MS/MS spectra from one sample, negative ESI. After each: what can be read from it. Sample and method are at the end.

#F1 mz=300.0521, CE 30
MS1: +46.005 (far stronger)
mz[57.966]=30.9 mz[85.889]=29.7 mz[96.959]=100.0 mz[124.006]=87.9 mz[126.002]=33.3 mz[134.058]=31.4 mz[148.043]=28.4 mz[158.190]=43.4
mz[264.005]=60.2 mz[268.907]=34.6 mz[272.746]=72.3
Ion formula probably C9H11N5O5P-. Another ion of the same compound would help confirm this. Much of the strong signal is not assigned to this ion. Retention 662 s.

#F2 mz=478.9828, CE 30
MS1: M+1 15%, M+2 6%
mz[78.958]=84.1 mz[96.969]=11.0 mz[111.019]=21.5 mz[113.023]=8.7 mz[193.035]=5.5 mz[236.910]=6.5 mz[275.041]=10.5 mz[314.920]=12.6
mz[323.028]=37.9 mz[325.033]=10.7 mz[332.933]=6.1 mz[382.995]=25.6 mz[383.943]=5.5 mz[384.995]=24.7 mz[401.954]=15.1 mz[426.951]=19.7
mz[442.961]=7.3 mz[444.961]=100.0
Likely inorganic or metal-containing ion. Retention 667 s.

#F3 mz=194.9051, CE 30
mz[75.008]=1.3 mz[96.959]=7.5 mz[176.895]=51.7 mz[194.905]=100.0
Likely inorganic or metal-containing ion. A better scan would help confirm this. Retention 663 s.

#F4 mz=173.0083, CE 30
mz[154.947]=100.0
Ion formula probably C6H5O6-. Another ion of the same compound would help confirm this. Much of the strong signal is not assigned to this ion. The spectrum may be mixed. Retention 664 s.

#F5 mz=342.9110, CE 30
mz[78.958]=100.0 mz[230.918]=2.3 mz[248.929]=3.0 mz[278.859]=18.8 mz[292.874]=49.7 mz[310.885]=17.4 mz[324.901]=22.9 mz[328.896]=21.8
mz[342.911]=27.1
Likely inorganic or metal-containing ion. Retention 671 s.

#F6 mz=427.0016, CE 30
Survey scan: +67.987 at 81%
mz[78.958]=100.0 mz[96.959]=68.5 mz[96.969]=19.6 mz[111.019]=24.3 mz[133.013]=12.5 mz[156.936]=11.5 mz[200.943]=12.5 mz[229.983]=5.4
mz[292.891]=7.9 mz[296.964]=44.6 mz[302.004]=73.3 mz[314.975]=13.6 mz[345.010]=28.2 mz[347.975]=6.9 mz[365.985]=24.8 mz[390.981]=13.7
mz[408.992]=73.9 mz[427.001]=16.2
Likely inorganic or metal-containing ion. Retention 668 s.

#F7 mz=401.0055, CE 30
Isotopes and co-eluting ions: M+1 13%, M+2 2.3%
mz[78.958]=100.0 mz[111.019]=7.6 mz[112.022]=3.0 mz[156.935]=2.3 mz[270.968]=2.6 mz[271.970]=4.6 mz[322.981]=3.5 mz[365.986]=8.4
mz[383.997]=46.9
Likely inorganic or metal-containing ion. Retention 669 s.

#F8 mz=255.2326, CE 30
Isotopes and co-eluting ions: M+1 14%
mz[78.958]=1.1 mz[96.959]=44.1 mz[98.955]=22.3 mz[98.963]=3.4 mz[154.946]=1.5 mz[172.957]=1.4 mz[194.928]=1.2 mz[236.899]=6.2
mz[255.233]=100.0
Ion formula probably C16H31O2-. Retention 664 s.

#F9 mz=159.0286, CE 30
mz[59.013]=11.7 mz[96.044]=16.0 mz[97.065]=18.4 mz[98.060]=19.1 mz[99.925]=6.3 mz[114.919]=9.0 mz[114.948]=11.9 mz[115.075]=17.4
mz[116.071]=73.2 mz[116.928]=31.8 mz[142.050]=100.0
Ion formula probably C6H7O5-. Much of the strong signal is not assigned to this ion. The spectrum may be mixed. Retention 665 s.

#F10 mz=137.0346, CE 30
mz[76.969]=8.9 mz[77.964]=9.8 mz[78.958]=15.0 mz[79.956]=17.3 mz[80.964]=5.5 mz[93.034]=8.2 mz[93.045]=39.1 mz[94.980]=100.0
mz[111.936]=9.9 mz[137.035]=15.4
Ion formula C6H5N2O2-; adduct and structure open. Possibly formed in the source. The spectrum may be mixed. Retention 662 s.

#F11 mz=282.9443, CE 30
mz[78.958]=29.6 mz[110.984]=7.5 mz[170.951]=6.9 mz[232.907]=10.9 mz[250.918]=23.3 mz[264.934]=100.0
Likely inorganic or metal-containing ion. Retention 671 s.

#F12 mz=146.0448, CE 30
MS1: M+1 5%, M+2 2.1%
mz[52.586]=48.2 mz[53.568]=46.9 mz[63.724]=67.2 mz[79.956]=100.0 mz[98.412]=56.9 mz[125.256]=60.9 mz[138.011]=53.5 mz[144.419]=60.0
Ion formula C5H8NO4-; adduct and structure open. A better scan would help confirm this. Much of the strong signal is not assigned to this ion. Retention 662 s.

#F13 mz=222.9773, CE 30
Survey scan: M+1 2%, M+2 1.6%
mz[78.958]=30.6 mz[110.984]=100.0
Likely inorganic or metal-containing ion. A better scan would help confirm this. Retention 671 s.

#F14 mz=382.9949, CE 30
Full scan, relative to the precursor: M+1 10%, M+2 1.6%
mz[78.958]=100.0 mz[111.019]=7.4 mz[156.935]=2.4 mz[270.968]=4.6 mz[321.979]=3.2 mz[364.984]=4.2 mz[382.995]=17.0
Likely inorganic or metal-containing ion. Retention 668 s.

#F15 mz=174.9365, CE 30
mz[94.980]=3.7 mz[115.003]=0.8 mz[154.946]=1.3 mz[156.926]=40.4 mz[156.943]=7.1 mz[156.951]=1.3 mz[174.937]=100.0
Likely inorganic or metal-containing ion. Retention 663 s.

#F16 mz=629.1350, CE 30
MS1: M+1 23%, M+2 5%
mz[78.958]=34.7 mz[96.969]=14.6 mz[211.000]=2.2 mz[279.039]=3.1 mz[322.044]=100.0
Formula candidates: C20H30N4O17P-, score 0.44. Retention 664 s.

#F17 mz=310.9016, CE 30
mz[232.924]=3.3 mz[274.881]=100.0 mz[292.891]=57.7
Ion formula probably C5H5Cl2O9S-. Another ion of the same compound would help confirm this. Retention 665 s.
Peaks:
292.891 C5H3Cl2O8S- (loss of H2O)
274.881 C5HCl2O7S- (loss of 2 H2O)

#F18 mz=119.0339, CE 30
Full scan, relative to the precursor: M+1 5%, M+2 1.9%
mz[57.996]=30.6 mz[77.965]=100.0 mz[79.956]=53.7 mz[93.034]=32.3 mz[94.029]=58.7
Ion formula C4H7O4-; adduct and structure open. A better scan would help confirm this. Much of the strong signal is not assigned to this ion. Retention 660 s.

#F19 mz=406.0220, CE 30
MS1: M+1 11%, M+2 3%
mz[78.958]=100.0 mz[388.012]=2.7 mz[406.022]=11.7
Ion formula probably C11H13N5O8PS-. Another ion of the same compound would help confirm this. Retention 659 s.
Peaks:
406.022 precursor
78.958 O3P-

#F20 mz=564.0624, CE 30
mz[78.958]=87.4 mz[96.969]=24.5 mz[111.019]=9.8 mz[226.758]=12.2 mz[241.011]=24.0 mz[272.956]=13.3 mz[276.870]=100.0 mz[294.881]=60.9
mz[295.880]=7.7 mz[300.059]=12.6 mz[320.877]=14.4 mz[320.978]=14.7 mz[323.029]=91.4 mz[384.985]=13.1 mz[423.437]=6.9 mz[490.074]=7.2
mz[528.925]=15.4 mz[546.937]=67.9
Ion formula C15H24N3O16P2-; adduct and structure open. Retention 669 s.

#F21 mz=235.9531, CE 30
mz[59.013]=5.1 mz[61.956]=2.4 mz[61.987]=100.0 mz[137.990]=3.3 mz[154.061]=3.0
Likely inorganic or metal-containing ion. A better scan would help confirm this. Retention 660 s.

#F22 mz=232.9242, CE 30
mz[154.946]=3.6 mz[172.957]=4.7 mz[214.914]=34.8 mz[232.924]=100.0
Likely inorganic or metal-containing ion. Retention 663 s.

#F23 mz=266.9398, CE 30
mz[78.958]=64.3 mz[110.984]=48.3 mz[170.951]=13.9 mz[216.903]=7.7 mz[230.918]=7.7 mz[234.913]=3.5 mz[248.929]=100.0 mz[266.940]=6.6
Likely inorganic or metal-containing ion. Retention 670 s.

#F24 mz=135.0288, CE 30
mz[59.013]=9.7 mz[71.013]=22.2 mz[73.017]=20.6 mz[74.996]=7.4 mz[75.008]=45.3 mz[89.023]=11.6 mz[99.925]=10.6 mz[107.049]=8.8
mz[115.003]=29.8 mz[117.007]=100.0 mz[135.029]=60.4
Ion formula C4H7O5-; adduct and structure open. The spectrum may be mixed. Retention 660 s.

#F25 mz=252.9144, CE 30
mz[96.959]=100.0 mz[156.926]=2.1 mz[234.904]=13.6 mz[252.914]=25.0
Likely inorganic or metal-containing ion. Retention 663 s.

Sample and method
Organism or sample type: Mus musculus
MS platform: Thermo Q Exactive HF-X Orbitrap
Sample: material: Liver; method: HILIC negative mode; extract: acetonitrile/methanol/water 4/4/2; genotype: wild type; treatment: fed (control)
Title: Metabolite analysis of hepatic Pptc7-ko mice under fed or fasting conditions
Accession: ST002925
